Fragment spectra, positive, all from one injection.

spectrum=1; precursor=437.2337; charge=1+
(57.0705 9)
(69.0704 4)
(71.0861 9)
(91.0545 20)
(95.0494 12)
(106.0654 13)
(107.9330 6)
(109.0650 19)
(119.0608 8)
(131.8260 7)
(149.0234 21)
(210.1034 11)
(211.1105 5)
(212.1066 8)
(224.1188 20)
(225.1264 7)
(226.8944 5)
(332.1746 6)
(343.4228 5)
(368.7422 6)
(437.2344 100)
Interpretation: Ion formula probably C28H29N4O+. Estimated probability 0.51. Elutes at 3.2 min.
Peaks:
57.0705 C4H9+
69.0704 C5H9+
71.0861 C5H11+
91.0545 C7H7+
95.0494 C6H7O+
106.0654 C7H8N+
109.0650 C7H9O+
119.0608 C7H7N2+
210.1034 C13H12N3+
211.1105 C13H13N3+•
212.1066 C14H14NO+
224.1188 C14H14N3+
225.1264 C14H15N3+•
332.1746 C21H22N3O+
437.2344 C28H29N4O+ (precursor)

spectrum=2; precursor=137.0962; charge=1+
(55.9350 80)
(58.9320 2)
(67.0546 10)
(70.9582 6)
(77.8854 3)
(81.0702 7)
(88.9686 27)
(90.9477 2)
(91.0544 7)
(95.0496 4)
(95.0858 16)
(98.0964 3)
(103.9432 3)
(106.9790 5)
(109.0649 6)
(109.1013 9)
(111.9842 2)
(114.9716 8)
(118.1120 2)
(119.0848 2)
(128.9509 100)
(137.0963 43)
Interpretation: Ion formula probably C9H13O+. Possibly formed in the source. Much of the strong signal is not assigned to this ion. Elutes at 2.1 min.

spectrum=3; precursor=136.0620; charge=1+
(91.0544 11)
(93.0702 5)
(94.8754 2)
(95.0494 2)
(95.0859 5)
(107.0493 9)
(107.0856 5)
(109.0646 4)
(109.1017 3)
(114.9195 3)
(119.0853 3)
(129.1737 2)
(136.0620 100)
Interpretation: Ion formula probably C5H6N5+. Elutes at 2.7 min.

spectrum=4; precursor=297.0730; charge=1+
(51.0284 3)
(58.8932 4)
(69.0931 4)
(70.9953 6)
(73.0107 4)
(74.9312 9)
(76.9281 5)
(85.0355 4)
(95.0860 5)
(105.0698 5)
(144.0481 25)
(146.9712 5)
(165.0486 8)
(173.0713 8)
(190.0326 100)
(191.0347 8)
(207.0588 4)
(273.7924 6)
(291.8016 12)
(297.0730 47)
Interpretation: Likely OCC1CSC(C2CSC(c3ccccc3O)=N2)N1 (C13H16N2O2S2, [M+H]+). Estimated probability 0.72. Elutes at 2.2 min.
Ranked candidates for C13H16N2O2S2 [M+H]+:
OCC1CSC(C2CSC(c3ccccc3O)=N2)N1: 0.72
not listed: 0.28
Peaks:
70.9953 C3H3S+
73.0107 C3H5S+
95.0860 C7H11+
105.0698 C8H9+
144.0481 C6H10NOS+
165.0486 C8H9N2S+
173.0713 C10H9N2O+
190.0326 C10H8NOS+
207.0588 C10H11N2OS+
297.0730 C13H17N2O2S2+ (precursor)

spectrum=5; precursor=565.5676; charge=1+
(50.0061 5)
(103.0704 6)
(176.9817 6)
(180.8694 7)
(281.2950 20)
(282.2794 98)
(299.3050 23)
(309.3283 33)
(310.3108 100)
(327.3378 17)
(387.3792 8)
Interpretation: [M+H]+ of C36H72N2O2; a weak lead is N-[2-(hexadecanoylamino)ethyl]octadecanamide, CCCCCCCCCCCCCCCCCC(=O)NCCNC(=O)CCCCCCCCCCCCCCC or something close to it. Class: Fatty Acyls. Estimated probability 0.52. Elutes at 2.8 min.
Ranked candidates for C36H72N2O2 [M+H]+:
N-[2-(hexadecanoylamino)ethyl]octadecanamide, CCCCCCCCCCCCCCCCCC(=O)NCCNC(=O)CCCCCCCCCCCCCCC: 0.42
not listed: 0.58
Peaks:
281.2950 C18H37N2+
282.2794 C18H36NO+
299.3050 C18H39N2O+
309.3283 C20H41N2+
310.3108 C20H40NO+
327.3378 C20H43N2O+

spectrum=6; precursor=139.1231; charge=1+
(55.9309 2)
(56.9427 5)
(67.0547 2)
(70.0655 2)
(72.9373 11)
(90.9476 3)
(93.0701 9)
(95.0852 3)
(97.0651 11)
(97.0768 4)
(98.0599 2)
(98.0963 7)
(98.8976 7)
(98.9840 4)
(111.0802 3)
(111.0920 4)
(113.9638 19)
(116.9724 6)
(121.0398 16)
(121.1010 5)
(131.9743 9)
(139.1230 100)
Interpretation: Ion formula probably C8H15N2+. This spectrum alone may not be enough to confirm it. Elutes at 3.1 min.

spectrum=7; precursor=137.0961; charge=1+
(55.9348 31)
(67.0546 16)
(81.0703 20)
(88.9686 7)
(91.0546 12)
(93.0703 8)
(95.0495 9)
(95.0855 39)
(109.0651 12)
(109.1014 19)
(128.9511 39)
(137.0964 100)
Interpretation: Composition C9H13O+; not identified further. Estimated probability 1.00. Elutes at 3.4 min.
Peaks:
67.0546 C5H7+
81.0703 C6H9+
91.0546 C7H7+
93.0703 C7H9+
95.0495 C6H7O+
95.0855 C7H11+
109.0651 C7H9O+
109.1014 C8H13+
137.0964 C9H13O+ (precursor)

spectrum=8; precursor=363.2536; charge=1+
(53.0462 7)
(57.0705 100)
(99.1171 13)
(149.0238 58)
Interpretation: [M+H]+ of C22H34O4; a weak lead is Diheptyl phthalate, CCCCCCCOC(=O)c1ccccc1C(=O)OCCCCCCC or something close to it. Class: Benzene and substituted derivatives. Estimated probability 0.65. Elutes at 2.8 min.
Ranked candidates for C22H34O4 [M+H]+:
Diisoheptyl phthalate, CC(C)CCCCOC(=O)c1ccccc1C(=O)OCCCCC(C)C: 0.30
Diheptyl phthalate, CCCCCCCOC(=O)c1ccccc1C(=O)OCCCCCCC: 0.13
bis(4,4-dimethylpentyl) benzene-1,2-dicarboxylate, CC(C)(C)CCCOC(=O)c1ccccc1C(=O)OCCCC(C)(C)C: 0.08
bis(2-ethylpentyl) benzene-1,2-dicarboxylate, CCCC(CC)COC(=O)c1ccccc1C(=O)OCC(CC)CCC: 0.05
bis(4-methylhexyl) benzene-1,2-dicarboxylate, CCC(C)CCCOC(=O)c1ccccc1C(=O)OCCCC(C)CC: 0.05
not listed: 0.39
Peaks:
57.0705 C4H9+
99.1171 C7H15+
149.0238 C8H5O3+

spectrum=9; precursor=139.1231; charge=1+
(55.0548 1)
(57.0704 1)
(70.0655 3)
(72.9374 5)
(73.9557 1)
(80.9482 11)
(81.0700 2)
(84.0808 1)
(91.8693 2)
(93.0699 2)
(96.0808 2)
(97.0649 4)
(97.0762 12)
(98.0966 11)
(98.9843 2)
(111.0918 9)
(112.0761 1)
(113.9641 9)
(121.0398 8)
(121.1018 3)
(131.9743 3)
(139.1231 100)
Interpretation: Composition C8H15N2+; not identified further. Elutes at 2.6 min.

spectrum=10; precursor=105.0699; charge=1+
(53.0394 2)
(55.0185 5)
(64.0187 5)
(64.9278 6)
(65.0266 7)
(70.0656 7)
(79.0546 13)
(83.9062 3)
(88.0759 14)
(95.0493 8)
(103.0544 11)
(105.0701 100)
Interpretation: Fragments with one fitting formula: 103.0544 C8H7+, 79.0546 C6H7+, 53.0394 C4H5+. Elutes at 2.7 min.

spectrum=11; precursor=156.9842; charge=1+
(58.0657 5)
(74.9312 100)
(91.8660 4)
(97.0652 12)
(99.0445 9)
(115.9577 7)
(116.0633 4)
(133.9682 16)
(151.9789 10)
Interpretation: Reads as inorganic or metal-containing ion. Estimated probability 0.80. Elutes at 2.2 min.

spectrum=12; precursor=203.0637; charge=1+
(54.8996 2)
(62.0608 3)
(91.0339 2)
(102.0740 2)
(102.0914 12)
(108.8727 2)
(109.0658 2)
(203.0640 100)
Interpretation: Fragments with one fitting formula: 62.0608 C2H8NO+. Elutes at 2.1 min.

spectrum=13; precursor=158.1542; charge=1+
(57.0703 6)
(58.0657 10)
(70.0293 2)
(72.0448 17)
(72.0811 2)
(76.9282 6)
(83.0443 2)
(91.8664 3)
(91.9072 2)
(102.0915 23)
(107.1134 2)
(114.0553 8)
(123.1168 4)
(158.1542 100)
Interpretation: Likely formula C9H19NO ([M+H]+, ion C9H20NO+). Estimated probability 0.86. Elutes at 2.8 min.
Peaks:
57.0703 C4H9+
58.0657 C3H8N+
72.0448 C3H6NO+
72.0811 C4H10N+
102.0915 C5H12NO+
123.1168 C9H15+
158.1542 C9H20NO+ (precursor)

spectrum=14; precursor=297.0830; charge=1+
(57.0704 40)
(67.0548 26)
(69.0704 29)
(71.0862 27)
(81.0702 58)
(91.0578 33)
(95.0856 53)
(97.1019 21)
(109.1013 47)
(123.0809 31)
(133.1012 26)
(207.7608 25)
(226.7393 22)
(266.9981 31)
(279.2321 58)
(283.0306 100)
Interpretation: Fragments with one fitting formula: 133.1012 C10H13+, 95.0856 C7H11+, 81.0702 C6H9+, 71.0862 C5H11+, 69.0704 C5H9+, 67.0548 C5H7+, 57.0704 C4H9+. Elutes at 2.6 min.

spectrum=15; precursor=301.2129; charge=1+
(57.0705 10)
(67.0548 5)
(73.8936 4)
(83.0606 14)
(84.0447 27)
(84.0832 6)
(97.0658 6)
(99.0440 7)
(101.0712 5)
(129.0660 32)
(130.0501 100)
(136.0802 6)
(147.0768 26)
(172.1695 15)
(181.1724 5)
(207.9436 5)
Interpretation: Tentatively Gln-C10:0, CCCCCCCCCC(=O)NC(CCC(N)=O)C(=O)O (C15H28N2O4, [M+H]+). Class: Carboxylic acids and derivatives. Estimated probability 0.64. Elutes at 2.3 min.
Ranked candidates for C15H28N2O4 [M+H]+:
Gln-C10:0, CCCCCCCCCC(=O)NC(CCC(N)=O)C(=O)O: 0.64
2-amino-5-(decanoylamino)-5-oxopentanoic acid, CCCCCCCCCC(=O)NC(=O)CCC(N)C(=O)O: 0.04
not listed: 0.32
Peaks:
57.0705 C4H9+
67.0548 C5H7+
83.0606 C4H7N2+
84.0447 C4H6NO+
97.0658 C6H9O+
99.0440 C5H7O2+
101.0712 C4H9N2O+
129.0660 C5H9N2O2+
130.0501 C5H8NO3+
147.0768 C5H11N2O3+
172.1695 C10H22NO+

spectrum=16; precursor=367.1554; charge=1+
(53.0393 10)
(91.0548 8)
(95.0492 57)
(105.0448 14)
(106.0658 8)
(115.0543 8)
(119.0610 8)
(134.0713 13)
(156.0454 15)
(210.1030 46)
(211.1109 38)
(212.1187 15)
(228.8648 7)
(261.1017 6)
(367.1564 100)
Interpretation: Ion formula probably C23H19N4O+. Estimated probability 0.64. Elutes at 2.9 min.
Peaks:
53.0393 C4H5+
91.0548 C7H7+
95.0492 C6H7O+
105.0448 C6H5N2+
106.0658 C7H8N+
115.0543 C9H7+
119.0610 C7H7N2+
134.0713 C7H8N3+
156.0454 C10H6NO+
210.1030 C13H12N3+
212.1187 C13H14N3+
261.1017 C17H13N2O+
367.1564 C23H19N4O+ (precursor)

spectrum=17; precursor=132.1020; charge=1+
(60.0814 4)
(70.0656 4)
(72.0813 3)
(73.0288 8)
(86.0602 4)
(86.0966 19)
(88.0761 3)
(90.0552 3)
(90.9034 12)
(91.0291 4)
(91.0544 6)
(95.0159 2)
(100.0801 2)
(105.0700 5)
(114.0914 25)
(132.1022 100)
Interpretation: Likely formula C6H13NO2 ([M+H]+, ion C6H14NO2+). Estimated probability 0.78. Elutes at 2.5 min.
Peaks:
60.0814 C3H10N+
70.0656 C4H8N+
72.0813 C4H10N+
73.0288 C3H5O2+
86.0602 C4H8NO+
86.0966 C5H12N+
88.0761 C4H10NO+
90.0552 C3H8NO2+
114.0914 C6H12NO+
132.1022 C6H14NO2+ (precursor)

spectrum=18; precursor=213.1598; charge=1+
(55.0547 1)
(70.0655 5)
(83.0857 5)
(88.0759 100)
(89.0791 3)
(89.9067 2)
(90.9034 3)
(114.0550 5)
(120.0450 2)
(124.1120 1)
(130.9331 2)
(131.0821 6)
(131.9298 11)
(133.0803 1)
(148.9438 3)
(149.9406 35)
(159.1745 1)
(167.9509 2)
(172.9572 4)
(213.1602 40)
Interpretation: [M+H]+ of C11H20N2O2; a weak lead is N-cyclohexylmorpholine-4-carboxamide, O=C(NC1CCCCC1)N1CCOCC1 or something close to it. Class: Oxazinanes. Estimated probability 0.51. Elutes at 3.1 min.
Ranked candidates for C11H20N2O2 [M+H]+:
N-cyclohexylmorpholine-4-carboxamide, O=C(NC1CCCCC1)N1CCOCC1: 0.39
not listed: 0.61
Peaks:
70.0655 C4H8N+
83.0857 C6H11+
88.0759 C4H10NO+
114.0550 C5H8NO2+
131.0821 C5H11N2O2+
213.1602 C11H21N2O2+ (precursor)

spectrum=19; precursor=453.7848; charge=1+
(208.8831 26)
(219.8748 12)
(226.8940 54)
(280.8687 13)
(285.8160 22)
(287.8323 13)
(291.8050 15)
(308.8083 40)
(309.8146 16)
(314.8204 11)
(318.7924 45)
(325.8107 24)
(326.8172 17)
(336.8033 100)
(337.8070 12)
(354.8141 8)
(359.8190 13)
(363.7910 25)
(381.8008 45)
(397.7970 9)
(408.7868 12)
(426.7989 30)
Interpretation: Reads as inorganic or metal-containing ion. Estimated probability 0.80. Elutes at 3.3 min.

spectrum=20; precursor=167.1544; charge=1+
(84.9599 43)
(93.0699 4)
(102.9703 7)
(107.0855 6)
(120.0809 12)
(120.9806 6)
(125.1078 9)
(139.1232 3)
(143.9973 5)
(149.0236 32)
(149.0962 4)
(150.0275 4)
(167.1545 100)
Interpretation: Ion formula probably C10H19N2+. This spectrum alone may not be enough to confirm it. Elutes at 2.6 min.

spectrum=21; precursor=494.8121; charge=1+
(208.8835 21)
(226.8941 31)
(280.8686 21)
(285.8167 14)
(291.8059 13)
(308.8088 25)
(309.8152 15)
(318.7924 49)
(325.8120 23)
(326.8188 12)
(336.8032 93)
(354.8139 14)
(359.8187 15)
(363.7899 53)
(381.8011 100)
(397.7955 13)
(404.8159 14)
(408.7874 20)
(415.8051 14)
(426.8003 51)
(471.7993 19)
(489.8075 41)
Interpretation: Reads as inorganic or metal-containing ion. Estimated probability 0.80. Elutes at 2.9 min.

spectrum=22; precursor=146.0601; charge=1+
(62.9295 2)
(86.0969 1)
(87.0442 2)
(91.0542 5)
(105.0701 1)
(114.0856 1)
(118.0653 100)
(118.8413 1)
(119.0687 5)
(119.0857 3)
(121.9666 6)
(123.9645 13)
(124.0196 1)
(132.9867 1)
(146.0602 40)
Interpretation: Composition C9H8NO+; not identified further. Class: Indoles and derivatives. This scan alone may not settle the call. Estimated probability 0.98. Elutes at 2.1 min.
Peaks:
91.0542 C7H7+
118.0653 C8H8N+
146.0602 C9H8NO+ (precursor)

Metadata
Acquired on: Q Exactive
Sample metadata: run type: blank
Project: Cheese culture extracts 20190516
Keywords: cheese, bacteria, siderophore
Repository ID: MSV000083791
